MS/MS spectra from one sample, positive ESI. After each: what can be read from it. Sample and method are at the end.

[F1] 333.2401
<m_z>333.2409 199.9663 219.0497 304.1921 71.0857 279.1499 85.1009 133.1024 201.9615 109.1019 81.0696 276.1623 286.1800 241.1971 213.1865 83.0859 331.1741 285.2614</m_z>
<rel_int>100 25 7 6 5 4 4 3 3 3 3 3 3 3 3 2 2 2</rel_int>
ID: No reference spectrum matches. Formula: undetermined. Fragments with one fitting formula: 109.1019 C8H13+, 85.1009 C6H13+, 83.0859 C6H11+, 81.0696 C6H9+, 71.0857 C5H11+. It comes off at 29.7 min.

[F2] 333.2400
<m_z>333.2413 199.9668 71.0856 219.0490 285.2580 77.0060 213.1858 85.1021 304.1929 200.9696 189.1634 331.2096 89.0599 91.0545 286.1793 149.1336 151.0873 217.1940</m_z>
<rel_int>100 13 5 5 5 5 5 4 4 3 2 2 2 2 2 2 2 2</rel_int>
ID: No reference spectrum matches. Formula: undetermined. Fragments with one fitting formula: 91.0545 C7H7+, 89.0599 C4H9O2+, 71.0856 C5H11+. It comes off at 29.7 min.

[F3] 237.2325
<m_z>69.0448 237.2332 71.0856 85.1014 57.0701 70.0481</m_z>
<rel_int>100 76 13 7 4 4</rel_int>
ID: Ion C15H29N2+, likely [M+H]+ of C15H28N2; structure open. Likely class: Azoles. It comes off at 29.7 min.
Fragment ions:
69.0448: C3H5N2+
71.0856: C5H11+
85.1014: C6H13+
237.2332: C15H29N2+ precursor
Candidates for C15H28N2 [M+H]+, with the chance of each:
1-dodecylimidazole, CCCCCCCCCCCCn1ccnc1 (0.48)
other (0.52)

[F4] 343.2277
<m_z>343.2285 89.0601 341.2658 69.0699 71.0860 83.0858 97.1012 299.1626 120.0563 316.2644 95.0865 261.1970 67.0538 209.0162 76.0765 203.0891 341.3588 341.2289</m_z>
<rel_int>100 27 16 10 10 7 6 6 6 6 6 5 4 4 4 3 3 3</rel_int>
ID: Best ion formula, uncertain: C22H31O3+. It comes off at 29.7 min.
Fragment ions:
67.0538: C5H7+
69.0699: C5H9+
71.0860: C5H11+
83.0858: C6H11+
95.0865: C7H11+
97.1012: C7H13+
120.0563: C8H8O+•
343.2285: C22H31O3+ precursor
Candidates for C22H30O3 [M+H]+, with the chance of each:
siccanin, Cc1cc(O)c2c(c1)OC1(C)CCC3C(C)(C)CCCC34COC2C14 (0.25)
other (0.75)

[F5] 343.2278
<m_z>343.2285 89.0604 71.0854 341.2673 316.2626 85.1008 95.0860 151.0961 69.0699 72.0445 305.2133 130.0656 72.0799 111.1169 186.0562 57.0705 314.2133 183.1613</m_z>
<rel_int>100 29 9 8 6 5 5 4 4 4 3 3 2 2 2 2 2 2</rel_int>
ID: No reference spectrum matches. Formula: undetermined. Fragments with one fitting formula: 130.0656 C9H8N+, 111.1169 C8H15+, 95.0860 C7H11+, 89.0604 C4H9O2+, 85.1008 C6H13+, 72.0445 C3H6NO+, 71.0854 C5H11+, 69.0699 C5H9+, 57.0705 C4H9+. It comes off at 29.8 min.

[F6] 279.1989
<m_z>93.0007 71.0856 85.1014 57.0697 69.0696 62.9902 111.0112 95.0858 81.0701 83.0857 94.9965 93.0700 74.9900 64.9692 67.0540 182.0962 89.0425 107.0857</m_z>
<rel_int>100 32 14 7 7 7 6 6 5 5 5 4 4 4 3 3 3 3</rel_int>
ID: Best ion formula, uncertain: C14H31O3S+. It comes off at 29.8 min.
Fragment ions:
57.0697: C4H9+
62.9902: CH3OS+
69.0696: C5H9+
71.0856: C5H11+
74.9900: C2H3OS+
81.0701: C6H9+
83.0857: C6H11+
85.1014: C6H13+
93.0007: C2H5O2S+
93.0700: C7H9+
95.0858: C7H11+
111.0112: C2H7O3S+

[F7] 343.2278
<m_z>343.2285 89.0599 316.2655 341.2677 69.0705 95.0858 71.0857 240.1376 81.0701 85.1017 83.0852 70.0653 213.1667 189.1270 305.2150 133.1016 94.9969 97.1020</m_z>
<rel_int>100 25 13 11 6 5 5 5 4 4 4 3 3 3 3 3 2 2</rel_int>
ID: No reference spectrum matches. Formula: undetermined. Fragments with one fitting formula: 133.1016 C10H13+, 97.1020 C7H13+, 95.0858 C7H11+, 89.0599 C4H9O2+, 85.1017 C6H13+, 83.0852 C6H11+, 81.0701 C6H9+, 71.0857 C5H11+, 70.0653 C4H8N+, 69.0705 C5H9+. It comes off at 29.8 min.

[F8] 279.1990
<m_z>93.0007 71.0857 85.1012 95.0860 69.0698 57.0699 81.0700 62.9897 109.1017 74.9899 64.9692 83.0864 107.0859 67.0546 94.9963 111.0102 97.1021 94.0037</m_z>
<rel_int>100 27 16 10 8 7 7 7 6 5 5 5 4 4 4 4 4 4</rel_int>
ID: Best ion formula, uncertain: C14H31O3S+. It comes off at 29.8 min.
Fragment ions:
57.0699: C4H9+
62.9897: CH3OS+
64.9692: HO2S+
67.0546: C5H7+
69.0698: C5H9+
71.0857: C5H11+
74.9899: C2H3OS+
81.0700: C6H9+
83.0864: C6H11+
85.1012: C6H13+
93.0007: C2H5O2S+
95.0860: C7H11+
107.0859: C8H11+
109.1017: C8H13+

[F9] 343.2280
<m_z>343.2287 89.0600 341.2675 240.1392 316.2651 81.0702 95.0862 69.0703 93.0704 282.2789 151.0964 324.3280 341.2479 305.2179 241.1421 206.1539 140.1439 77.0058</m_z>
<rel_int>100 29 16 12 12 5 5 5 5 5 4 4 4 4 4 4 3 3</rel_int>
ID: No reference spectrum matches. Formula: undetermined. Fragments with one fitting formula: 140.1439 C9H18N+, 95.0862 C7H11+, 93.0704 C7H9+, 89.0600 C4H9O2+, 81.0702 C6H9+, 69.0703 C5H9+. It comes off at 29.8 min.

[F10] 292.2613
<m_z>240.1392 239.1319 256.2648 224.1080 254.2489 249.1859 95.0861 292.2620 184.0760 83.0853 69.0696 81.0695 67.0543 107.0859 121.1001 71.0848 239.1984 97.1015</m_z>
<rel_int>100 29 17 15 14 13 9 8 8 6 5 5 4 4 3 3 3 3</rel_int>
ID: The ion is C17H35NNaO+. This ion alone may not settle the call. Some main peaks are unassigned, so the spectrum may be mixed. It comes off at 30.1 min.

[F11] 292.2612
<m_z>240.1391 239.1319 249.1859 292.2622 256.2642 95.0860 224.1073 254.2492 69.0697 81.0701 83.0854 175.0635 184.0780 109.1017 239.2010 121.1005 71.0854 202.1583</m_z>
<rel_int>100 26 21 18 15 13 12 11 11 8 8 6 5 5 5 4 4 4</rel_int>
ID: The ion is C17H35NNaO+. This ion alone may not settle the call. Some main peaks are unassigned, so the spectrum may be mixed. It comes off at 30.1 min.

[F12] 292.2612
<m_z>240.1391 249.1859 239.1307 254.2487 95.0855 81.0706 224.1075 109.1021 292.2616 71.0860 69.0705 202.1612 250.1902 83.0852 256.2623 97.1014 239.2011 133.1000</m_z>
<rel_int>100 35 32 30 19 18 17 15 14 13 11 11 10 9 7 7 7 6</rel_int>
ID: The ion is C17H35NNaO+. This ion alone may not settle the call. Some main peaks are unassigned, so the spectrum may be mixed. It comes off at 30.2 min.

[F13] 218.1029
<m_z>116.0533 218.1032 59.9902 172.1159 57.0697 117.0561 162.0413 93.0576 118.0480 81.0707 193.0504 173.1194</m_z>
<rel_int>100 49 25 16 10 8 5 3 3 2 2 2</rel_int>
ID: Ion C10H20NS2+, likely [M+H]+ of C10H19NS2; structure open. It comes off at 30.3 min.
Fragment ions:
57.0697: C4H9+
59.9902: CH2NS+
116.0533: C5H10NS+
162.0413: C6H12NS2+ (loss of C4H8)
172.1159: C9H18NS+ (loss of CH2S)
218.1032: C10H20NS2+ precursor

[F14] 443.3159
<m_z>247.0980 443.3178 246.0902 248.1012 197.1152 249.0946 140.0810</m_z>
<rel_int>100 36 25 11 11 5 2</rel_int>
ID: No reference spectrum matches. Candidate ion formulas, none certain: C28H43O4+ (score 0.49, explains 52%). It comes off at 30.4 min.

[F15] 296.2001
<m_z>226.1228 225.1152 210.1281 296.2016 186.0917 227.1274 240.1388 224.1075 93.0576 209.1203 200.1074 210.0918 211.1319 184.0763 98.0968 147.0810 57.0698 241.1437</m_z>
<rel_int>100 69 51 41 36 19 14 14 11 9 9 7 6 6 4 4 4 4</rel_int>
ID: Best ion formula, uncertain: C20H26NO+. It comes off at 30.4 min.
Fragment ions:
93.0576: C6H7N+•
98.0968: C6H12N+
184.0763: C12H10NO+
186.0917: C12H12NO+
200.1074: C13H14NO+ (loss of C7H12)
210.0918: C14H12NO+ (loss of C6H14)
210.1281: C15H16N+ (loss of C5H10O)
224.1075: C15H14NO+ (loss of C5H12)
225.1152: C15H15NO+•
226.1228: C15H16NO+ (loss of C5H10)
240.1388: C16H18NO+ (loss of C4H8)
296.2016: C20H26NO+ precursor

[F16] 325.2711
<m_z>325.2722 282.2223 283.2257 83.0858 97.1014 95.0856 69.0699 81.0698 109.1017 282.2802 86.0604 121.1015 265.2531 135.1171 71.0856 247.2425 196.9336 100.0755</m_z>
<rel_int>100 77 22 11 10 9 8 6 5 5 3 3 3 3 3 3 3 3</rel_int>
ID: Best ion formula, uncertain: C18H38NaO3+. It comes off at 30.6 min.

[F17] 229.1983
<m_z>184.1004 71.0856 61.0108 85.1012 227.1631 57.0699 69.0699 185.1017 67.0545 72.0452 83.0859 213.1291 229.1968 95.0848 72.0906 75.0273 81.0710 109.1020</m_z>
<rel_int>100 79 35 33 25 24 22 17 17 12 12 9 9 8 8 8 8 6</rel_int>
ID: Best ion formula, uncertain: C14H29S+. A better scan would help confirm this. It comes off at 30.6 min.
Fragment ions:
57.0699: C4H9+
61.0108: C2H5S+
67.0545: C5H7+
69.0699: C5H9+
71.0856: C5H11+
75.0273: C3H7S+
81.0710: C6H9+
83.0859: C6H11+
85.1012: C6H13+
109.1020: C8H13+
229.1968: C14H29S+ precursor

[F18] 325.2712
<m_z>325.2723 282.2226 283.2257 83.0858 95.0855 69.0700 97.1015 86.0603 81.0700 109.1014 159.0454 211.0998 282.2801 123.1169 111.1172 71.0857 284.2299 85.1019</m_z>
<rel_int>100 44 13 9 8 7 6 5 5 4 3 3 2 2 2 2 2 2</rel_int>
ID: Best ion formula, uncertain: C18H38NaO3+. It comes off at 30.6 min.

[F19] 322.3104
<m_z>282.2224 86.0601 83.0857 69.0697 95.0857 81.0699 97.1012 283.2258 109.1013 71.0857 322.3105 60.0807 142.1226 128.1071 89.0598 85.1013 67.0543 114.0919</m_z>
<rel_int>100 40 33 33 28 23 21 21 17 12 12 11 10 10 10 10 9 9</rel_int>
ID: The ion is C21H40NO+. Likely class: Fatty Acyls. It comes off at 30.6 min.
Fragment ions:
60.0807: C3H10N+
67.0543: C5H7+
69.0697: C5H9+
71.0857: C5H11+
81.0699: C6H9+
83.0857: C6H11+
85.1013: C6H13+
86.0601: C4H8NO+
95.0857: C7H11+
97.1012: C7H13+
109.1013: C8H13+
114.0919: C6H12NO+
128.1071: C7H14NO+
142.1226: C8H16NO+
322.3105: C21H40NO+ precursor

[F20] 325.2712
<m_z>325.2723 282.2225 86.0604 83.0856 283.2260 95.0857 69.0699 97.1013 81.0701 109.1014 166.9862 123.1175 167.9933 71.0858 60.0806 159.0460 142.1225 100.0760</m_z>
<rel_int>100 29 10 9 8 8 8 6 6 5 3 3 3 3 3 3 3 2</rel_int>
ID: Best ion formula, uncertain: C18H38NaO3+. It comes off at 30.6 min.

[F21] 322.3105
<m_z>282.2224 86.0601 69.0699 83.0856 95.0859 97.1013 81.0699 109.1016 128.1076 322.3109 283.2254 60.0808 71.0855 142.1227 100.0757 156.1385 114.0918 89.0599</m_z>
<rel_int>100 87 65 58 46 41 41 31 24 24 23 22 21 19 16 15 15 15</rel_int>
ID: The ion is C21H40NO+. Likely class: Fatty Acyls. It comes off at 30.6 min.
Fragment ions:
60.0808: C3H10N+
69.0699: C5H9+
71.0855: C5H11+
81.0699: C6H9+
83.0856: C6H11+
86.0601: C4H8NO+
95.0859: C7H11+
97.1013: C7H13+
100.0757: C5H10NO+
109.1016: C8H13+
114.0918: C6H12NO+
128.1076: C7H14NO+
142.1227: C8H16NO+
156.1385: C9H18NO+
322.3109: C21H40NO+ precursor

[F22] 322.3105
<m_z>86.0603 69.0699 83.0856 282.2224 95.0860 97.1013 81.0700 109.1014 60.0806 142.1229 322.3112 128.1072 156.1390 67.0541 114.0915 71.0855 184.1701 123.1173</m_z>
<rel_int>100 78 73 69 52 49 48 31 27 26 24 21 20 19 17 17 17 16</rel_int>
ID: Tentatively N-propan-2-yloctadeca-9,12-dienamide, CCCCCC=CCC=CCCCCCCCC(=O)NC(C)C or a related isomer (C21H39NO, [M+H]+). Likely class: Fatty Acyls. It comes off at 30.7 min.
Fragment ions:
60.0806: C3H10N+
67.0541: C5H7+
69.0699: C5H9+
71.0855: C5H11+
81.0700: C6H9+
83.0856: C6H11+
86.0603: C4H8NO+
95.0860: C7H11+
97.1013: C7H13+
109.1014: C8H13+
114.0915: C6H12NO+
123.1173: C9H15+
128.1072: C7H14NO+
142.1229: C8H16NO+
156.1390: C9H18NO+
184.1701: C11H22NO+
322.3112: C21H40NO+ precursor
Candidates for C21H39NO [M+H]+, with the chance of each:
N-propan-2-yloctadeca-9,12-dienamide, CCCCCC=CCC=CCCCCCCCC(=O)NC(C)C (0.29)
N-propyloctadeca-9,12-dienamide, CCCCCC=CCC=CCCCCCCCC(=O)NCCC (0.04)
other (0.67)

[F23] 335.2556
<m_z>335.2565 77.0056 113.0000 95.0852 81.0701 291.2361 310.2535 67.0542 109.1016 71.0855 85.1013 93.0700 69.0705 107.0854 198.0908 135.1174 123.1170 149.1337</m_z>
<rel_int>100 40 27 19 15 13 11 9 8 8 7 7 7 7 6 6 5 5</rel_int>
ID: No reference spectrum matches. Formula: undetermined. Fragments with one fitting formula: 135.1174 C10H15+, 123.1170 C9H15+, 109.1016 C8H13+, 107.0854 C8H11+, 95.0852 C7H11+, 93.0700 C7H9+, 85.1013 C6H13+, 81.0701 C6H9+, 71.0855 C5H11+, 69.0705 C5H9+, 67.0542 C5H7+. It comes off at 30.7 min.

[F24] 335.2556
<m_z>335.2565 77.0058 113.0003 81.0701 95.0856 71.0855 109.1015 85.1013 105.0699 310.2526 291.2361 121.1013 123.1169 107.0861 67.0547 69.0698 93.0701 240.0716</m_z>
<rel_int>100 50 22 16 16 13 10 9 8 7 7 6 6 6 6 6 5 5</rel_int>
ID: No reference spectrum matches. Formula: undetermined. Fragments with one fitting formula: 123.1169 C9H15+, 121.1013 C9H13+, 109.1015 C8H13+, 107.0861 C8H11+, 105.0699 C8H9+, 95.0856 C7H11+, 93.0701 C7H9+, 85.1013 C6H13+, 81.0701 C6H9+, 71.0855 C5H11+, 69.0698 C5H9+, 67.0547 C5H7+. It comes off at 30.7 min.

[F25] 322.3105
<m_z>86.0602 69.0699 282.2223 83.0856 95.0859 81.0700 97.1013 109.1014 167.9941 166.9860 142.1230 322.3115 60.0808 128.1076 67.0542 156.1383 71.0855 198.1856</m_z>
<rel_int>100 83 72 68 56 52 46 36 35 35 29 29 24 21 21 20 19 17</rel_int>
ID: Tentatively N-propan-2-yloctadeca-9,12-dienamide, CCCCCC=CCC=CCCCCCCCC(=O)NC(C)C or a related isomer (C21H39NO, [M+H]+). Likely class: Fatty Acyls. It comes off at 30.7 min.
Fragment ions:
60.0808: C3H10N+
67.0542: C5H7+
69.0699: C5H9+
71.0855: C5H11+
81.0700: C6H9+
83.0856: C6H11+
86.0602: C4H8NO+
95.0859: C7H11+
97.1013: C7H13+
109.1014: C8H13+
128.1076: C7H14NO+
142.1230: C8H16NO+
156.1383: C9H18NO+
198.1856: C12H24NO+
322.3115: C21H40NO+ precursor
Candidates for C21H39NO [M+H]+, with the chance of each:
N-propan-2-yloctadeca-9,12-dienamide, CCCCCC=CCC=CCCCCCCCC(=O)NC(C)C (0.29)
N-propyloctadeca-9,12-dienamide, CCCCCC=CCC=CCCCCCCCC(=O)NCCC (0.04)
other (0.67)

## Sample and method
Mass spectrometer: maXis
Preparation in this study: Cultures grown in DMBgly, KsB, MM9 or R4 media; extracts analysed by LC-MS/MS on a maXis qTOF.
Study design: Paired omics dataset of Pseudomonas, Streptomyces and Nocardia strains grown in different media, with medium controls and blanks. Metabolites were profiled by LC-MS for molecular networking.
This injection: run type: medium control; medium: DMBgly
Title: Dataset Creation from GNPS Molcular Networking - Pseudomonas, streptomycetes, and Nocardia spp.
Tags: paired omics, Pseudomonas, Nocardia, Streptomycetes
